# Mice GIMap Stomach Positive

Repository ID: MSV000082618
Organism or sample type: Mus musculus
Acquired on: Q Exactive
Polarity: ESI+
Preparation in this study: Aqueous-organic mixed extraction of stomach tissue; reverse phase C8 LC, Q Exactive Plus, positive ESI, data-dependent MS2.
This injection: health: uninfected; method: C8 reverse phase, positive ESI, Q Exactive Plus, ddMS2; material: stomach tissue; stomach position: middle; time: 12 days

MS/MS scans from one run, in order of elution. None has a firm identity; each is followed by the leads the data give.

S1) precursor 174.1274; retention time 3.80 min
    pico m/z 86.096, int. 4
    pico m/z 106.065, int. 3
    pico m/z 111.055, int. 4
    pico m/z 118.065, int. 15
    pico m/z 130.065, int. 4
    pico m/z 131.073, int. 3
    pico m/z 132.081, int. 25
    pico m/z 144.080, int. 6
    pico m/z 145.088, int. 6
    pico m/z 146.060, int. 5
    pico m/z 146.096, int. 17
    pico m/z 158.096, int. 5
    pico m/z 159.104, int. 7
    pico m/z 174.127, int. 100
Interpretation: [M+H]+ of C12H15N; probably 2,2,4-Trimethyl-1,2-dihydroquinoline, CC1=CC(C)(C)Nc2ccccc21 or a near isomer.
Annotated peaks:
86.096 C5H12N+ (loss of C7H4)
106.065 C7H8N+ (loss of C5H8)
118.065 C8H8N+ (loss of C4H8)
130.065 C9H8N+ (loss of C3H8)
131.073 C9H9N+•
132.081 C9H10N+ (loss of C3H6)
144.080 C10H10N+ (loss of C2H6)
145.088 C10H11N+•
146.096 C10H12N+ (loss of C2H4)
158.096 C11H12N+ (loss of CH4)
159.104 C11H13N+•
174.127 precursor
Candidates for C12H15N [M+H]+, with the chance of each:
2,2,4-Trimethyl-1,2-dihydroquinoline, CC1=CC(C)(C)Nc2ccccc21, p=48%
other, p=52%

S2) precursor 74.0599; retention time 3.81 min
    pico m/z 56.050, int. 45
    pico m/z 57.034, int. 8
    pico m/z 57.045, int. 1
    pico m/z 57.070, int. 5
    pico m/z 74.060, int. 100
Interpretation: [M+H]+ of C3H7NO; best candidate, uncertain: Aminoacetone, CC(=O)CN.
Annotated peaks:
56.050 C3H6N+ (loss of H2O)
57.034 C3H5O+ (loss of NH3)
74.060 precursor
Candidates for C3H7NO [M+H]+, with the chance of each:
Aminoacetone, CC(=O)CN, p=52%
other, p=48%

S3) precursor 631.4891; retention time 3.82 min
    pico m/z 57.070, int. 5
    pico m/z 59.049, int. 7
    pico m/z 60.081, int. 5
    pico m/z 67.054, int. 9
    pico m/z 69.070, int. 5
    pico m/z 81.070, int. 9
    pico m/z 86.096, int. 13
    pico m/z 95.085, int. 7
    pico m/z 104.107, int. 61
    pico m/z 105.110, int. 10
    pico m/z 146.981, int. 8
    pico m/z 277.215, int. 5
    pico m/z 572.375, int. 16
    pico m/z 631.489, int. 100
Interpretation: Low-mass fragments fit 104.107 C5H14NO+, 95.085 C7H11+, 86.096 C5H12N+, 81.070 C6H9+, 69.070 C5H9+, 67.054 C5H7+, 60.081 C3H10N+, 59.049 C3H7O+, 57.070 C4H9+. Often a marker: 104.107 (choline), 86.096 (leucine or isoleucine immonium); isomers are possible. Tentative formulas, best first: C34H67N2O8+ (82% of fragment height). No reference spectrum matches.

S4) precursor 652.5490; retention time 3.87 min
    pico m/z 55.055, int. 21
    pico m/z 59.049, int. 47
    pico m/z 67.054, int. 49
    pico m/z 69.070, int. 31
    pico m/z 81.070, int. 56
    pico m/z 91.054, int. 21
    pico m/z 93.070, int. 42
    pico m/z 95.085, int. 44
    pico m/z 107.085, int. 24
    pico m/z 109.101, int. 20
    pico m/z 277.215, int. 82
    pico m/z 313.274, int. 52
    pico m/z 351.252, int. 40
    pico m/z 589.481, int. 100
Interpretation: Ion formula probably C39H74NO6+.
Annotated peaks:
55.055 C4H7+
59.049 C3H7O+
67.054 C5H7+
69.070 C5H9+
81.070 C6H9+
91.054 C7H7+
93.070 C7H9+
95.085 C7H11+
107.085 C8H11+
109.101 C8H13+
277.215 C18H29O2+
313.274 C19H37O3+
351.252 C21H35O4+
589.481 C37H65O5+ (loss of C2H9NO)

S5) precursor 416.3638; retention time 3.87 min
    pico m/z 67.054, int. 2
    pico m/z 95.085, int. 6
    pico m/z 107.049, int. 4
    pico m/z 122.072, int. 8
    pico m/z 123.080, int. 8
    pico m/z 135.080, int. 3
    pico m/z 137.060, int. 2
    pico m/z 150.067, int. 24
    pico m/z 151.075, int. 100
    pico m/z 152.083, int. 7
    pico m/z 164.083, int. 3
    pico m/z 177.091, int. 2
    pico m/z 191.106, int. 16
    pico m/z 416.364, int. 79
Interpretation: Low-mass fragments fit 123.080 C8H11O+, 95.085 C7H11+. Tentative formulas, best first: C24H51NO2P+ (100% of fragment height). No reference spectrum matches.

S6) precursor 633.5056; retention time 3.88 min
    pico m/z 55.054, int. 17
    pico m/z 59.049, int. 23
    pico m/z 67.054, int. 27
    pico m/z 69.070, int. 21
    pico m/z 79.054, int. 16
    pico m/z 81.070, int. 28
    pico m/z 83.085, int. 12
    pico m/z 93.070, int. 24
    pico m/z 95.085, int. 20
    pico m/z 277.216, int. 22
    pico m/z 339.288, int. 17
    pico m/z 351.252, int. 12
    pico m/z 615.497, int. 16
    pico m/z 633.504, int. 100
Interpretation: Ion formula probably C39H69O6+.
Annotated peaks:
55.054 C4H7+
59.049 C3H7O+
67.054 C5H7+
69.070 C5H9+
79.054 C6H7+
81.070 C6H9+
83.085 C6H11+
93.070 C7H9+
95.085 C7H11+
277.216 C18H29O2+
339.288 C21H39O3+
351.252 C21H35O4+
615.497 C39H67O5+ (loss of H2O)
633.504 precursor

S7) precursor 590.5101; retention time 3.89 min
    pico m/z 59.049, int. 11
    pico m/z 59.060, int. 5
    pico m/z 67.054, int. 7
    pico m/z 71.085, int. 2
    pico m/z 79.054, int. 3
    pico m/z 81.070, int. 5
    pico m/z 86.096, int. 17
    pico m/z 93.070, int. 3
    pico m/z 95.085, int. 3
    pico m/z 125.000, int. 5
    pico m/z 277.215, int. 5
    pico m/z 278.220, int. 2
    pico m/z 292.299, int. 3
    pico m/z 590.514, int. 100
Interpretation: Tentatively the lipid Cer 35:1;O3 (C35H69NO4, [M+Na]+). Another ion of the same compound would help confirm this.
Annotated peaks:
59.049 C3H7O+
67.054 C5H7+
71.085 C5H11+
79.054 C6H7+
81.070 C6H9+
86.096 C5H12N+
93.070 C7H9+
95.085 C7H11+
277.215 C18H29O2+
292.299 C20H38N+
590.514 precursor

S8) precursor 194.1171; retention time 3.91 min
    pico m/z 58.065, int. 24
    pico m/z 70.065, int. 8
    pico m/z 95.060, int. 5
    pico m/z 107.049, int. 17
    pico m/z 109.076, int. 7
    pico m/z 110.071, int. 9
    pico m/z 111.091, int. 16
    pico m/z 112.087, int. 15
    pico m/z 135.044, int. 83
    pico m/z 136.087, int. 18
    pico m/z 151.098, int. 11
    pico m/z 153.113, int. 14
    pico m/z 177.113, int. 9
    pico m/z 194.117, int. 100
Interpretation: Likely formula C11H15NO2 ([M+H]+, ion C11H16NO2+).
Annotated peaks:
58.065 C3H8N+ (loss of C8H8O2)
70.065 C4H8N+ (loss of C7H8O2)
107.049 C7H7O+ (loss of C4H9NO)
135.044 C8H7O2+ (loss of C3H9N)
194.117 precursor

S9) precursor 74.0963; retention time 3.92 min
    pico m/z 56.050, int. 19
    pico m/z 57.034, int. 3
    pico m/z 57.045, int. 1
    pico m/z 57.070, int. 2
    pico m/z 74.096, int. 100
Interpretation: Ion formula probably C4H12N+.

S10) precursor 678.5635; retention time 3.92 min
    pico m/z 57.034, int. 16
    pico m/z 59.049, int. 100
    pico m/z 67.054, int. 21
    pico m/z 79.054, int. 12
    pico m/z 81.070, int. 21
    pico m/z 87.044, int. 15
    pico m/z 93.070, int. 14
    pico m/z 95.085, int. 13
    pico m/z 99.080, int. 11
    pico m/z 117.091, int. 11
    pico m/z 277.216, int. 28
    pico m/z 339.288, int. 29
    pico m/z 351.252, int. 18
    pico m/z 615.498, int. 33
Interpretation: Ion formula probably C41H76NO6+.
Annotated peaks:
57.034 C3H5O+
59.049 C3H7O+
67.054 C5H7+
79.054 C6H7+
81.070 C6H9+
87.044 C4H7O2+
93.070 C7H9+
95.085 C7H11+
99.080 C6H11O+
117.091 C6H13O2+
277.216 C18H29O2+
339.288 C21H39O3+
351.252 C21H35O4+
615.498 C39H67O5+ (loss of C2H9NO)

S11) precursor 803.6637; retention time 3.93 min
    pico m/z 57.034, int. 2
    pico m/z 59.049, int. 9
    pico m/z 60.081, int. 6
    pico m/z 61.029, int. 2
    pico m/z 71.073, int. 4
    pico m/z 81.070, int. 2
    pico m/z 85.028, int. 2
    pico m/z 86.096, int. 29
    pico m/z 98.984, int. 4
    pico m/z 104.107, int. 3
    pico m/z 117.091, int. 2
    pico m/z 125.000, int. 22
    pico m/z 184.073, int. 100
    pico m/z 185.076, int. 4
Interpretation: Low-mass fragments fit 86.096 C5H12N+, 60.081 C3H10N+, 59.049 C3H7O+. No confident formula. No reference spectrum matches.

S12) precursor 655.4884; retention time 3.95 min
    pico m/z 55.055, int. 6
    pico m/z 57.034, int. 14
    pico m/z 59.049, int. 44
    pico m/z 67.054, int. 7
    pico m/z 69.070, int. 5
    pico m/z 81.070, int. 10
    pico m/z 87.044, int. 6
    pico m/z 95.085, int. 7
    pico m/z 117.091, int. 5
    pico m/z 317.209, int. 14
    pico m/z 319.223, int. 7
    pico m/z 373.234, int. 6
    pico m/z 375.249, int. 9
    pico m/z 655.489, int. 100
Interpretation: Ion formula probably C39H68NaO6+.
Annotated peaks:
55.055 C4H7+
57.034 C3H5O+
59.049 C3H7O+
67.054 C5H7+
69.070 C5H9+
81.070 C6H9+
87.044 C4H7O2+
95.085 C7H11+
117.091 C6H13O2+
317.209 C18H30NaO3+
319.223 C18H32NaO3+
373.234 C21H34NaO4+
375.249 C21H36NaO4+
655.489 precursor

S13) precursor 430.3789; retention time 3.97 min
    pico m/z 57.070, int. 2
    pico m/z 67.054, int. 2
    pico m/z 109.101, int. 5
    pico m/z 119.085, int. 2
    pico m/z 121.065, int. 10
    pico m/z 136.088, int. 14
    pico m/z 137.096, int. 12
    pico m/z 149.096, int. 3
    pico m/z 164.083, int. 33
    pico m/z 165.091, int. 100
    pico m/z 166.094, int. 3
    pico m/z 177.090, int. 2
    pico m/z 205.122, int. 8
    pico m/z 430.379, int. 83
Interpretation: Low-mass fragments fit 137.096 C9H13O+, 121.065 C8H9O+. No confident formula. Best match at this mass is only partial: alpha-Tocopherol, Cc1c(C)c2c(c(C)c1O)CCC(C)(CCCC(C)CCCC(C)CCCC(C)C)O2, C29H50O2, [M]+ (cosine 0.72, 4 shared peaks).

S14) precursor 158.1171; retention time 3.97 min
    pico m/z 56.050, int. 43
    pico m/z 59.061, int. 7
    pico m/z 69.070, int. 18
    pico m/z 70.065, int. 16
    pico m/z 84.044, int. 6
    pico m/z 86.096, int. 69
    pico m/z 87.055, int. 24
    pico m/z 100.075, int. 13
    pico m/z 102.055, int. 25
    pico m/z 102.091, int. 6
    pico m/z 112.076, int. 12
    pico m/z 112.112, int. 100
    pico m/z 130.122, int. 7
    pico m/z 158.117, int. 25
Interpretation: Likely formula C8H15NO2 ([M+H]+, ion C8H16NO2+). Class: Carboxylic acids and derivatives.
Annotated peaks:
56.050 C3H6N+ (loss of C5H10O2)
69.070 C5H9+ (loss of C3H7NO2)
70.065 C4H8N+ (loss of C4H8O2)
84.044 C4H6NO+ (loss of C4H10O)
86.096 C5H12N+ (loss of C3H4O2)
100.075 C5H10NO+ (loss of C3H6O)
102.055 C4H8NO2+ (loss of C4H8)
102.091 C5H12NO+ (loss of C3H4O)
112.076 C6H10NO+ (loss of C2H6O)
112.112 C7H14N+ (loss of CH2O2)
130.122 C7H16NO+ (loss of CO)
158.117 precursor
Candidates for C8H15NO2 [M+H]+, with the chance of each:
2-(ethenylamino)-4-methylpentanoic acid, C=CNC(CC(C)C)C(=O)O, p=13%
2-methyl-4-(2-methylpropyl)-1,3-oxazolidin-5-one, CC(C)CC1NC(C)OC1=O, p=4%
other, p=83%

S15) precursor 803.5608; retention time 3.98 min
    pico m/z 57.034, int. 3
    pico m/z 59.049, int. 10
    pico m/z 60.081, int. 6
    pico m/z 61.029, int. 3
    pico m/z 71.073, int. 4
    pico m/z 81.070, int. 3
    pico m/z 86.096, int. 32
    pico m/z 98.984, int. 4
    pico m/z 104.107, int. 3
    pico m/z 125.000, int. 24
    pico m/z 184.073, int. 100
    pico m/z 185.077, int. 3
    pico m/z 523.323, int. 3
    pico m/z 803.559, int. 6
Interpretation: Low-mass fragments fit 86.096 C5H12N+, 60.081 C3H10N+, 59.049 C3H7O+. No confident formula. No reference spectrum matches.

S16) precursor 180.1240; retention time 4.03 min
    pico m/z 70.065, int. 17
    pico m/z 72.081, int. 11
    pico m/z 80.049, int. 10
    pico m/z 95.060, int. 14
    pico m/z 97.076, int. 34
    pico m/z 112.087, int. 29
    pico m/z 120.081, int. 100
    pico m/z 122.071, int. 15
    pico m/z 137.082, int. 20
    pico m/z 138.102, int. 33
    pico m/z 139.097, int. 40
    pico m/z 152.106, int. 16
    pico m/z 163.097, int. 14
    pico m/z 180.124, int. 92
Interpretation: Composition C8H14N5+; not identified further.
Annotated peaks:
70.065 C4H8N+ (loss of C4H6N4)
72.081 C4H10N+ (loss of C4H4N4)
80.049 C5H6N+ (loss of C3H8N4)
95.060 C5H7N2+ (loss of C3H7N3)
97.076 C5H9N2+ (loss of C3H5N3)
112.087 C5H10N3+ (loss of C3H4N2)
122.071 C6H8N3+ (loss of C2H6N2)
137.082 C6H9N4+ (loss of C2H5N)
138.102 C7H12N3+ (loss of CH2N2)
139.097 C6H11N4+ (loss of C2H3N)
163.097 C8H11N4+ (loss of NH3)
180.124 precursor

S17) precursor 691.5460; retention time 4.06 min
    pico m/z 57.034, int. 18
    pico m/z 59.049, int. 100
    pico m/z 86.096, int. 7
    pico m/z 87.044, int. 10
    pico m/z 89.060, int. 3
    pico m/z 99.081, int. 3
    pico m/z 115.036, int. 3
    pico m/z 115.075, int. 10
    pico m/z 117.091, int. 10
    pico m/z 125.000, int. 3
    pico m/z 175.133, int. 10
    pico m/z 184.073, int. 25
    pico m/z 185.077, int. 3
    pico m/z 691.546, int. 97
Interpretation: Ion formula probably C40H76NaO7+. This scan alone may not settle the call.
Annotated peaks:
57.034 C3H5O+
59.049 C3H7O+
87.044 C4H7O2+
115.075 C6H11O2+
117.091 C6H13O2+
175.133 C9H19O3+
184.073 C9H12O4+•
691.546 precursor

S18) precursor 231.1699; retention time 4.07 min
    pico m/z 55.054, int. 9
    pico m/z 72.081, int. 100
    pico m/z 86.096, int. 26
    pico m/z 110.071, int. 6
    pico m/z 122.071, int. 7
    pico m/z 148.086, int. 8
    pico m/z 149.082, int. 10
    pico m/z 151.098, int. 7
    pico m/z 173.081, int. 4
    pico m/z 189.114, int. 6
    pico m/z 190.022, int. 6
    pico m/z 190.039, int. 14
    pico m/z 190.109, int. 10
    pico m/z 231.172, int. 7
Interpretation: Likely formula C11H22N2O3 ([M+H]+, ion C11H23N2O3+). Class: Carboxylic acids and derivatives.
Annotated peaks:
55.054 C4H7+ (loss of C7H16N2O3)
72.081 C4H10N+ (loss of C7H13NO3)
86.096 C5H12N+ (loss of C6H11NO3)
231.172 precursor
Candidates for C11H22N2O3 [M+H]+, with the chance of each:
Valylleucine, CC(C)CC(NC(=O)C(N)C(C)C)C(=O)O, p=33%
ValylIsoleucine, CCC(C)C(NC(=O)C(N)C(C)C)C(=O)O, p=4%
other, p=63%

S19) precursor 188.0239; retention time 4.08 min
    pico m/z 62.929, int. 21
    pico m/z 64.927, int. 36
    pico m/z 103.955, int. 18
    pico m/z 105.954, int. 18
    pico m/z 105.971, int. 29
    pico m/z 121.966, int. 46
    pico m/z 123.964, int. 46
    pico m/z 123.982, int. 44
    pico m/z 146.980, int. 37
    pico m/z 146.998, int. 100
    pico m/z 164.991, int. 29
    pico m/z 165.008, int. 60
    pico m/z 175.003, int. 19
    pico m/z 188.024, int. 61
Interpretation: Probably not a sample metabolite as such: iron adduct ion, FeC5H12N2O2+. This scan alone may not settle the call.

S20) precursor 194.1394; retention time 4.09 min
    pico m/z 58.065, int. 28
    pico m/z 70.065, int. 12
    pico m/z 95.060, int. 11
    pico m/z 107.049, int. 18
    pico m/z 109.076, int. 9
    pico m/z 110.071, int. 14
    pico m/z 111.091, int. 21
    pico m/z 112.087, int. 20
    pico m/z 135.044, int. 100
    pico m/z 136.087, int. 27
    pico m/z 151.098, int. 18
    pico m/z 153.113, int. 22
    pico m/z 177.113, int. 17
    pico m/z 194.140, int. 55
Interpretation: Ion formula probably C9H16N5+.
Annotated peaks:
58.065 C3H8N+ (loss of C6H8N4)
70.065 C4H8N+ (loss of C5H8N4)
95.060 C5H7N2+ (loss of C4H9N3)
109.076 C6H9N2+ (loss of C3H7N3)
110.071 C5H8N3+ (loss of C4H8N2)
111.091 C6H11N2+ (loss of C3H5N3)
112.087 C5H10N3+ (loss of C4H6N2)
136.087 C7H10N3+ (loss of C2H6N2)
151.098 C7H11N4+ (loss of C2H5N)
153.113 C7H13N4+ (loss of C2H3N)
194.140 precursor

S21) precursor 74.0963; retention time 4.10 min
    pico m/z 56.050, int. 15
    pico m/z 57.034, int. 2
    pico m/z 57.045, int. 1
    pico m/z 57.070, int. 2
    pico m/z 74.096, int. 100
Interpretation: Ion formula probably C4H12N+.

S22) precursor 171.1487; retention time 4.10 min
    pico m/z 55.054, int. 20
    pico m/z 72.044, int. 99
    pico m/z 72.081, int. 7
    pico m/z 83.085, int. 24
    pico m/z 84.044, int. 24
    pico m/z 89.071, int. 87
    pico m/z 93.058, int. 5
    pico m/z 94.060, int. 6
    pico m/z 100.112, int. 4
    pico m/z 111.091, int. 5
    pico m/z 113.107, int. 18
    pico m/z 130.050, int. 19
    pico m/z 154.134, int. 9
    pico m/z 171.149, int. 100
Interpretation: Likely formula C9H18N2O ([M+H]+, ion C9H19N2O+).
Annotated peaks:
55.054 C4H7+ (loss of C5H12N2O)
72.044 C3H6NO+ (loss of C6H13N)
72.081 C4H10N+ (loss of C5H9NO)
83.085 C6H11+ (loss of C3H8N2O)
84.044 C4H6NO+ (loss of C5H13N)
89.071 C3H9N2O+ (loss of C6H10)
111.091 C6H11N2+ (loss of C3H8O)
113.107 C6H13N2+ (loss of C3H6O)
171.149 precursor
Candidates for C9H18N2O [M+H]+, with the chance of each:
3-Cyclohexyl-1,1-dimethylurea, CN(C)C(=O)NC1CCCCC1, p=27%
other, p=73%

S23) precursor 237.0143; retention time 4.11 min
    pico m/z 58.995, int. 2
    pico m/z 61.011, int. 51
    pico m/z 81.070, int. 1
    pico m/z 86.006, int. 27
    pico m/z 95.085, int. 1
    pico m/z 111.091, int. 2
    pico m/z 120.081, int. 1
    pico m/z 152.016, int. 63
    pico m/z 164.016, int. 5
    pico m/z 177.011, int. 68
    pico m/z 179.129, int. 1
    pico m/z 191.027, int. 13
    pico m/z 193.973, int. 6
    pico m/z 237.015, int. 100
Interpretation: [M+H]+ of C10H8N2OS2; best candidate, uncertain: 2-(4,5-dihydro-1,3-thiazol-2-yl)-1,3-benzothiazol-6-ol, Oc1ccc2nc(C3=NCCS3)sc2c1. Class: Benzothiazoles.
Annotated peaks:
61.011 C2H5S+ (loss of C8H4N2OS)
86.006 C3H4NS+ (loss of C7H5NOS)
152.016 C7H6NOS+ (loss of C3H3NS)
164.016 C8H6NOS+ (loss of C2H3NS)
177.011 C8H5N2OS+ (loss of C2H4S)
191.027 C9H7N2OS+ (loss of CH2S)
237.015 precursor
Candidates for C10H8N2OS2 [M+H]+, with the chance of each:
2-(4,5-dihydro-1,3-thiazol-2-yl)-1,3-benzothiazol-6-ol, Oc1ccc2nc(C3=NCCS3)sc2c1, p=51%
2-(4,5-dihydro-1,3-thiazol-2-yl)-1,2-benzothiazol-3-one, O=c1c2ccccc2sn1C1=NCCS1, p=4%
2-(4,5-dihydro-1,3-thiazol-2-yl)-1,3-benzothiazol-4-ol, Oc1cccc2sc(C3=NCCS3)nc12, p=4%
other, p=41%

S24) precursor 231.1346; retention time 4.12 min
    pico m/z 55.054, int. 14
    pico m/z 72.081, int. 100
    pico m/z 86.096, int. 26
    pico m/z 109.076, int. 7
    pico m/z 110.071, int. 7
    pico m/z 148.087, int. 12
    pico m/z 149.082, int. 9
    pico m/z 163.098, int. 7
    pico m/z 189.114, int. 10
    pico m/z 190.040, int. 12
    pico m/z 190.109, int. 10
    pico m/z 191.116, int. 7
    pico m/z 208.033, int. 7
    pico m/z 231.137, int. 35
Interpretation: Tentative formulas, best first: C11H15N6+ (86% of fragment height). Under C11H15N6+: peaks explained: 190.109 C9H12N5+, 189.114 C10H13N4+, 163.098 C8H11N4+, 149.082 C7H9N4+, 148.087 C8H10N3+, 110.071 C5H8N3+, 109.076 C6H9N2+, 86.096 C5H12N+, 72.081 C4H10N+, 55.054 C4H7+. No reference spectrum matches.

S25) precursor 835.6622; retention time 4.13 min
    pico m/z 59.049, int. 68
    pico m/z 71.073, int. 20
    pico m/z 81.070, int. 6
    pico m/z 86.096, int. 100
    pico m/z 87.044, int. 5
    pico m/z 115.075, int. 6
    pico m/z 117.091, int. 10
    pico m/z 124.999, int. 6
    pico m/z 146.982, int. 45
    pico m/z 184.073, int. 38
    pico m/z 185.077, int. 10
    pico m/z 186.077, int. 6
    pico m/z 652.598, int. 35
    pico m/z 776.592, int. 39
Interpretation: Likely formula C47H93N2O6P ([M+Na]+, ion C47H93N2NaO6P+). Class: Sphingolipids.
Annotated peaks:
59.049 C3H7O+
81.070 C6H9+
86.096 C5H12N+
87.044 C4H7O2+
115.075 C6H11O2+
117.091 C6H13O2+
146.982 C2H5NaO4P+
652.598 C42H79NNaO2+ (loss of C5H14NO4P)
776.592 C44H84NNaO6P+ (loss of C3H9N)

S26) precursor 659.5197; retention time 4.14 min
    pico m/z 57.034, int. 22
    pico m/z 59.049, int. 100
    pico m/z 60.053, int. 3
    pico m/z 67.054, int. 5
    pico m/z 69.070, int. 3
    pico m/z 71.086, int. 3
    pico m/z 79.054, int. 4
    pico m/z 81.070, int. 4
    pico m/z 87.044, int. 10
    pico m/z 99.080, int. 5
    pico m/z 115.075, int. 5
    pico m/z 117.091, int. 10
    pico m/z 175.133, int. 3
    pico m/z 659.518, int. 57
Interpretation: Low-mass fragments fit 117.091 C6H13O2+, 99.080 C6H11O+, 87.044 C4H7O2+, 59.049 C3H7O+, 57.034 C3H5O+. Tentative formulas, best first: C36H71N2O8+ (83% of fragment height). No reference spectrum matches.

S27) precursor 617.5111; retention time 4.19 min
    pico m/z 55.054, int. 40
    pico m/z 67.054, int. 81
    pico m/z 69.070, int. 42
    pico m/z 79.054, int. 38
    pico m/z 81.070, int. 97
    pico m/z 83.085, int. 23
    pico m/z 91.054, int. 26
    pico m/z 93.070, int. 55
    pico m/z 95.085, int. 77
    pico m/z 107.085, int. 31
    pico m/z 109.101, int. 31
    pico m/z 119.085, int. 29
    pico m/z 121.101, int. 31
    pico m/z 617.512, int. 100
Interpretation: Ion formula probably C39H69O5+.
Annotated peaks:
55.054 C4H7+
67.054 C5H7+
69.070 C5H9+
79.054 C6H7+
81.070 C6H9+
83.085 C6H11+
91.054 C7H7+
93.070 C7H9+
95.085 C7H11+
107.085 C8H11+
109.101 C8H13+
119.085 C9H11+
121.101 C9H13+
617.512 precursor

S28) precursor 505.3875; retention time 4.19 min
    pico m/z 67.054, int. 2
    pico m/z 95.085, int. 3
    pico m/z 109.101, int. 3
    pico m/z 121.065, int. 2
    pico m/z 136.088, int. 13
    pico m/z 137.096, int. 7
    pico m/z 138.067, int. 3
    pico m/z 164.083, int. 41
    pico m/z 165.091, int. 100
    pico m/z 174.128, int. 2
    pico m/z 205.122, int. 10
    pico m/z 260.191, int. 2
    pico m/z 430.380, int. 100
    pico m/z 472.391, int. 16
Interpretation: Ion formula probably C31H53O5+.
Annotated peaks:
136.088 C9H12O+•
137.096 C9H13O+
164.083 C10H12O2+•
165.091 C10H13O2+
205.122 C13H17O2+
430.380 C29H50O2+•

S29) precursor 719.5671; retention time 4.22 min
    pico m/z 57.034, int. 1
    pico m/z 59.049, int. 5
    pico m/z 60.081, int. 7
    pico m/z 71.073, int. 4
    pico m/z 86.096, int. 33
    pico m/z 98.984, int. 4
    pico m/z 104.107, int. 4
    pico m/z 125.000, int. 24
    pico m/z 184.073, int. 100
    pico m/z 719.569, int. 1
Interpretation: Likely formula C39H79N2O7P ([M+H]+, ion C39H80N2O7P+).
Annotated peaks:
59.049 C3H7O+
60.081 C3H10N+
86.096 C5H12N+
125.000 C2H6O4P+
184.073 C5H15NO4P+
719.569 precursor
